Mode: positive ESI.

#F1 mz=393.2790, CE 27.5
105.0704 100 C8H9+
119.0860 99 C9H11+
93.0705 98 C7H9+
81.0707 85 C6H9+
91.0549 78 C7H7+
95.0862 73 C7H11+
145.1014 69 C11H13+
107.0861 62 C8H11+
157.1015 61 C12H13+
133.1015 60 C10H13+
Best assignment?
C27H37O2+; most likely C27H36O2 as [M+H]+. No structure assigned.
Ranked candidates for C27H36O2 [M+H]+: 37% 3-hydroxy-10'-apo-alpha-carotenal, CC(C=CC=O)=CC=CC=C(C)C=CC=C(C)C=CC1C(C)=CC(O)CC1(C)C | 63% not listed

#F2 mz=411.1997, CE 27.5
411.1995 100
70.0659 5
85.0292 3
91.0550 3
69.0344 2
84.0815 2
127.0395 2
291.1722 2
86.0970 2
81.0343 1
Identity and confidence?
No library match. No formula scored well. Fragments with one fitting formula: 127.0395 C6H7O3+, 86.0970 C5H12N+, 84.0815 C5H10N+.

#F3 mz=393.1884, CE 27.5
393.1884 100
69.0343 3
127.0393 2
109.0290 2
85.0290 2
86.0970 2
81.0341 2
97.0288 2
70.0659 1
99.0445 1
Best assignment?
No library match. No formula scored well. Fragments with one fitting formula: 127.0393 C6H7O3+, 109.0290 C6H5O2+, 99.0445 C5H7O2+, 97.0288 C5H5O2+, 86.0970 C5H12N+, 85.0290 C4H5O2+, 81.0341 C5H5O+.

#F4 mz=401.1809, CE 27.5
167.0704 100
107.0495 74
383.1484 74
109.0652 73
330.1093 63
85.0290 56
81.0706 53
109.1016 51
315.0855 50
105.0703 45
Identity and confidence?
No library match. No formula scored well. Fragments with one fitting formula: 109.1016 C8H13+, 109.0652 C7H9O+, 107.0495 C7H7O+, 105.0703 C8H9+, 85.0290 C4H5O2+, 81.0706 C6H9+.

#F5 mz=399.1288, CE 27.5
249.0760 100 C13H13O5+
131.0494 94 C9H7O+
279.0864 71 C14H15O6+
205.0499 54 C11H9O4+
103.0547 50 C8H7+
303.0866 47 C16H15O6+ loss of C2H8O4
163.0755 41 C10H11O2+
235.0602 35 C12H11O5+
333.0971 27 C17H17O7+ loss of CH6O3
85.0291 25 C4H5O2+
Annotation?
[M+H]+ of C18H22O10; a weak lead is CC(O)Cc1cc(=O)c2c(O)c(C3OC(CO)C(O)C(O)C3O)c(O)cc2o1 or something close to it.
Ranked candidates for C18H22O10 [M+H]+: 10% CC(O)Cc1cc(=O)c2c(O)c(C3OC(CO)C(O)C(O)C3O)c(O)cc2o1 | 4% CC(O)Cc1cc(=O)c2c(O)cc(O)c(C3OC(CO)C(O)C(O)C3O)c2o1 (in silico) | 86% not listed

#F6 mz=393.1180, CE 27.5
91.0548 100 C7H7+
127.0393 83 C6H7O3+
81.0342 49 C5H5O+
109.0288 28 C6H5O2+
161.0599 24 C10H9O2+
99.0446 18 C5H7O2+
171.0443 17 C11H7O2+
69.0343 17 C4H5O+
97.0290 12 C5H5O2+
145.0497 11 C6H9O4+
Identity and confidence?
Best ion formula, uncertain: C19H21O9+.

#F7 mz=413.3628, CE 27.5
413.3631 100 C25H49O4+ (precursor)
69.0707 77 C5H9+
55.0552 58 C4H7+
57.0708 53 C4H9+
83.0862 45 C6H11+
71.0864 34 C5H11+
81.0706 33 C6H9+
95.0861 32 C7H11+
97.1018 32 C7H13+
67.0551 25 C5H7+
What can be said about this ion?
Composition C25H49O4+; not identified further.

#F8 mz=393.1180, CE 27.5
91.0549 100 C7H7+
127.0393 92 C6H7O3+
81.0342 49 C5H5O+
109.0289 31 C6H5O2+
161.0599 21 C10H9O2+
171.0443 18 C11H7O2+
99.0447 17 C5H7O2+
69.0343 16 C4H5O+
97.0290 13 C5H5O2+
179.0707 13 C10H11O3+
Which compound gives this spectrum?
Best ion formula, uncertain: C19H21O9+.

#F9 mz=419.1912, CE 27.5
153.1275 100 C10H17O+
85.0291 44 C4H5O2+
57.0708 39 C4H9+
69.0343 28 C4H5O+
81.0341 23 C5H5O+
127.0392 23 C6H7O3+
135.1171 22 C10H15+
87.0083 22 C3H3O3+
71.0500 19 C4H7O+
93.0704 19 C7H9+
Which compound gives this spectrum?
C19H31O10+; most likely C19H30O10 as [M+H]+. No structure assigned.

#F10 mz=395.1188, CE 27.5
85.0291 100 C4H5O2+
127.0393 44 C6H7O3+
81.0343 43 C5H5O+
69.0343 35 C4H5O+
87.0084 28 C3H3O3+
109.0290 28 C6H5O2+
105.0189 25 C3H5O4+
83.0498 22 C5H7O+
71.0500 17 C4H7O+
97.0292 15 C5H5O2+
What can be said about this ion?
C15H23O12+; most likely C15H22O12 as [M+H]+. No structure assigned.

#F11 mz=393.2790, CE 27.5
105.0704 100 C8H9+
119.0859 95 C9H11+
93.0705 85 C7H9+
145.1014 77 C11H13+
95.0861 75 C7H11+
81.0706 71 C6H9+
91.0549 66 C7H7+
133.1014 58 C10H13+
157.1015 55 C12H13+
107.0861 55 C8H11+
What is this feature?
C27H37O2+; most likely C27H36O2 as [M+H]+. No structure assigned.
Ranked candidates for C27H36O2 [M+H]+: 37% 3-hydroxy-10'-apo-alpha-carotenal, CC(C=CC=O)=CC=CC=C(C)C=CC=C(C)C=CC1C(C)=CC(O)CC1(C)C | 63% not listed

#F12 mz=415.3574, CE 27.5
151.0755 100 C9H11O2+
191.1069 84 C12H15O2+
95.0862 77 C7H11+
81.0706 67 C6H9+
177.0913 62 C11H13O2+
205.1227 48 C13H17O2+
415.3571 41 C28H47O2+ (precursor)
107.0860 38 C8H11+
109.1017 38 C8H13+
69.0707 36 C5H9+
Identity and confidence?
Best ion formula, uncertain: C28H47O2+.
Ranked candidates for C28H46O2 [M+H]+: 30% CC(C)=CCCC(C)CCCC(C)CCCC1(C)CCc2cc(O)c(C)c(C)c2O1 | 15% CC(=CCCC1(C)CCc2c(C)c(O)cc(C)c2O1)CCCC(C)CCCC(C)C | 55% not listed

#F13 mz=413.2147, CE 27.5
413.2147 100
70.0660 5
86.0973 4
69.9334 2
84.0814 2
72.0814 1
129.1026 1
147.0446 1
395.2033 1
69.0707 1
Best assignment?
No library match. No formula scored well. Fragments with one fitting formula: 129.1026 C6H13N2O+, 84.0814 C5H10N+, 72.0814 C4H10N+.

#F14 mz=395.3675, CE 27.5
395.3677 100 C29H47+ (precursor)
81.0706 79 C6H9+
145.1013 65 C11H13+
159.1170 47 C12H15+
95.0862 45 C7H11+
105.0704 42 C8H9+
133.1014 41 C10H13+
69.0707 35 C5H9+
147.1170 34 C11H15+
67.0551 29 C5H7+
Best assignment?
C29H47+; most likely C29H50O2 as [M+H-2H2O]+. No structure assigned.

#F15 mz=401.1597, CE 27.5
69.0343 100 C4H5O+
285.1122 81 C17H17O4+
365.1386 81 C22H21O5+ loss of 2 H2O
297.1121 32 C18H17O4+
257.1174 30 C16H17O3+
323.1273 20
272.1043 20 C16H16O4+•
242.0940 18 C15H14O3+•
291.1015 18 C19H15O3+
283.0972 18 C17H15O4+
What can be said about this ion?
C22H25O7+; most likely C22H24O7 as [M+H]+. No structure assigned.

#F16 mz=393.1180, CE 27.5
91.0549 100 C7H7+
81.0342 69 C5H5O+
127.0393 42 C6H7O3+
109.0289 29 C6H5O2+
187.0604 19 C8H11O5+
179.0704 14 C10H11O3+
85.0291 14 C4H5O2+
161.0600 14 C10H9O2+
97.0290 13 C5H5O2+
99.0445 11 C5H7O2+
Which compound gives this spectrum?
Best ion formula, uncertain: C19H21O9+.

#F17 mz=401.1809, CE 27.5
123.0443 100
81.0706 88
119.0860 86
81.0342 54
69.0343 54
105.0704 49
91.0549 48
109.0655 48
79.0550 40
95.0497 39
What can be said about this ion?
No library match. No formula scored well. Fragments with one fitting formula: 123.0443 C7H7O2+, 119.0860 C9H11+, 109.0655 C7H9O+, 105.0704 C8H9+, 95.0497 C6H7O+, 91.0549 C7H7+, 81.0342 C5H5O+.

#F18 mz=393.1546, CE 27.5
231.1017 100 C14H15O3+
216.0783 6
Annotation?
Best ion formula, uncertain: C20H25O8+.
Ranked candidates for C20H24O8 [M+H]+: 14% Cc1c(OC2OC(CO)C(O)C(O)C2O)ccc2c3c(c(=O)oc12)CCCC3 | 5% O=c1oc2cc(OC3OC(CO)C(O)C(O)C3O)ccc2c2c1CCCCC2 | 81% not listed

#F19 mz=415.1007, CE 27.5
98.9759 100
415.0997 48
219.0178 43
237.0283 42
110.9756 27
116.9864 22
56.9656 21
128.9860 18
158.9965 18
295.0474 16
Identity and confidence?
Reads as calcium adduct ion (CaC12H25NO12+).

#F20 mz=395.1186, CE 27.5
85.0291 100 C4H5O2+
69.0343 52 C4H5O+
81.0342 51 C5H5O+
127.0392 49 C6H7O3+
87.0084 32 C3H3O3+
109.0289 31 C6H5O2+
105.0188 28 C3H5O4+
83.0498 26 C5H7O+
147.0443 25 C9H7O2+
105.0704 19 C8H9+
Which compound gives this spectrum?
C15H23O12+; most likely C15H22O12 as [M+H]+. No structure assigned.

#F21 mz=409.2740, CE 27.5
105.0704 100 C8H9+
119.0859 67 C9H11+
221.1539 58 C14H21O2+
95.0498 45 C6H7O+
147.1170 42 C11H15+
93.0705 39 C7H9+
409.2740 39 C27H37O3+ (precursor)
91.0549 35 C7H7+
145.1013 34 C11H13+
81.0706 31 C6H9+
Best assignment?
C27H37O3+; most likely C27H36O3 as [M+H]+. No structure assigned.
Ranked candidates for C27H36O3 [M+H]+: 23% Apo-10'-violaxanthal, CC(C=CC=O)=CC=CC=C(C)C=CC=C(C)C=CC12OC1(C)CC(O)CC2(C)C | 5% CC(C=CC=O)=CC=CC=C(C)C=CC=C(C)C1C=C2C(C)(C)CC(O)CC2(C)O1 (in silico) | 3% CC(=O)CCCC(C)(C)C(=O)C=CC(C)=CC=CC(C)=CC=CC=C(C)C=CC=O | 69% not listed

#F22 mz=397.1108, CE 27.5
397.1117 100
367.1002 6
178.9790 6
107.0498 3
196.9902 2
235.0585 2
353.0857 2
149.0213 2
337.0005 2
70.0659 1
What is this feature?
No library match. No formula scored well. Losses from the precursor: CH2O to 367.1002, C6H10O5 to 235.0585. Fragments with one fitting formula: 107.0498 C7H7O+.

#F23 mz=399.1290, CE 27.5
249.0761 100 C13H13O5+
279.0866 67 C14H15O6+
303.0867 52 C16H15O6+ loss of C2H8O4
205.0499 49 C11H9O4+
131.0493 46 C9H7O+
235.0603 34 C12H11O5+
333.0971 29 C17H17O7+ loss of CH6O3
231.0656 27 C13H11O4+
345.0975 24 C18H17O7+ loss of 3 H2O
363.1077 23 C18H19O8+ loss of 2 H2O
Best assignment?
[M+H]+ of C18H22O10; a weak lead is CC(O)Cc1cc(=O)c2c(O)c(C3OC(CO)C(O)C(O)C3O)c(O)cc2o1 or something close to it.
Ranked candidates for C18H22O10 [M+H]+: 10% CC(O)Cc1cc(=O)c2c(O)c(C3OC(CO)C(O)C(O)C3O)c(O)cc2o1 | 4% CC(O)Cc1cc(=O)c2c(O)cc(O)c(C3OC(CO)C(O)C(O)C3O)c2o1 (in silico) | 86% not listed

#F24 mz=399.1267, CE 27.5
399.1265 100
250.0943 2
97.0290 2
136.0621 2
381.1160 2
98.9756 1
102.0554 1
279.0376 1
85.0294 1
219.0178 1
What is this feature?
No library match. No formula scored well. Losses from the precursor: H2O to 381.1160. Fragments with one fitting formula: 136.0621 C5H6N5+, 102.0554 C4H8NO2+, 97.0290 C5H5O2+.

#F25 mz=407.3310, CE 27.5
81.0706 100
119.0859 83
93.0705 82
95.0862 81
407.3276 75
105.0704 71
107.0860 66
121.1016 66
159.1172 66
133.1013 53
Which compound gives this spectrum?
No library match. No formula scored well. Fragments with one fitting formula: 159.1172 C12H15+, 133.1013 C10H13+, 121.1016 C9H13+, 119.0859 C9H11+, 107.0860 C8H11+, 105.0704 C8H9+, 95.0862 C7H11+, 93.0705 C7H9+.

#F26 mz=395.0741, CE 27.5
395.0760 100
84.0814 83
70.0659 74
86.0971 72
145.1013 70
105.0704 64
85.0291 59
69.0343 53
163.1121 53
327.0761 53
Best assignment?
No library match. No formula scored well. Fragments with one fitting formula: 163.1121 C11H15O+, 145.1013 C11H13+, 105.0704 C8H9+, 86.0971 C5H12N+, 85.0291 C4H5O2+, 84.0814 C5H10N+.

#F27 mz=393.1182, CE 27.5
91.0549 100 C7H7+
127.0393 87 C6H7O3+
81.0343 48 C5H5O+
109.0290 28 C6H5O2+
161.0600 23 C10H9O2+
99.0447 18 C5H7O2+
171.0442 17 C11H7O2+
69.0343 14 C4H5O+
97.0290 13 C5H5O2+
179.0706 11 C10H11O3+
Annotation?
Best ion formula, uncertain: C19H21O9+.

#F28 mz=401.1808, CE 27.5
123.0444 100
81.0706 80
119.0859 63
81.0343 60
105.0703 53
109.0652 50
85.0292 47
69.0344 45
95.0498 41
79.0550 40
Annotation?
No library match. No formula scored well. Fragments with one fitting formula: 123.0444 C7H7O2+, 119.0859 C9H11+, 109.0652 C7H9O+, 105.0703 C8H9+, 95.0498 C6H7O+, 85.0292 C4H5O2+, 81.0706 C6H9+.

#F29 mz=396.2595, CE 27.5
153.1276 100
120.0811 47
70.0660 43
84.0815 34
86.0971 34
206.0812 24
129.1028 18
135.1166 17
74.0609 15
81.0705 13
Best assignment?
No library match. No formula scored well. Fragments with one fitting formula: 153.1276 C10H17O+, 129.1028 C6H13N2O+, 120.0811 C8H10N+, 86.0971 C5H12N+, 84.0815 C5H10N+, 81.0705 C6H9+.

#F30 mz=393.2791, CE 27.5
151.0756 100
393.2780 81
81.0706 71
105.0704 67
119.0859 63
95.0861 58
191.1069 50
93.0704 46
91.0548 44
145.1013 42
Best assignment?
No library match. No formula scored well. Fragments with one fitting formula: 145.1013 C11H13+, 119.0859 C9H11+, 105.0704 C8H9+, 95.0861 C7H11+, 93.0704 C7H9+, 91.0548 C7H7+, 81.0706 C6H9+.

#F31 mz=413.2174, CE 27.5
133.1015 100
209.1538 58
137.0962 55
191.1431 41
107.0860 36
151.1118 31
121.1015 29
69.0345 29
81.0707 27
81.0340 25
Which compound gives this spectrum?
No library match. No formula scored well. Fragments with one fitting formula: 151.1118 C10H15O+, 137.0962 C9H13O+, 133.1015 C10H13+, 121.1015 C9H13+, 107.0860 C8H11+, 81.0340 C5H5O+.

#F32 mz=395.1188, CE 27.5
85.0291 100 C4H5O2+
127.0393 50 C6H7O3+
81.0342 42 C5H5O+
69.0343 40 C4H5O+
87.0084 30 C3H3O3+
105.0188 28 C3H5O4+
109.0289 28 C6H5O2+
83.0499 20 C5H7O+
97.0290 17 C5H5O2+
111.0446 14 C6H7O2+
Which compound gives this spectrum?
C15H23O12+; most likely C15H22O12 as [M+H]+. No structure assigned.

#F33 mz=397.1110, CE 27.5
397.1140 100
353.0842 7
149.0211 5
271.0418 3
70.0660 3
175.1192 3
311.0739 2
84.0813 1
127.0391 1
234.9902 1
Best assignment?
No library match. No formula scored well. Fragments with one fitting formula: 127.0391 C6H7O3+, 84.0813 C5H10N+.

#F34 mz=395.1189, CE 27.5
85.0291 100 C4H5O2+
127.0394 43 C6H7O3+
69.0344 36 C4H5O+
81.0343 35 C5H5O+
109.0290 27 C6H5O2+
87.0083 25 C3H3O3+
83.0499 21 C5H7O+
105.0185 19 C3H5O4+
97.0290 15 C5H5O2+
237.0754 14 C12H13O5+
Which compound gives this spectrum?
C15H23O12+; most likely C15H22O12 as [M+H]+. No structure assigned.

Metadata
Species named by the depositors: Arundina graminifolia
Instrument: Q Exactive
Dataset: Reference metabolome of Arundina graminifolia, several tissues, redundant spectra removed
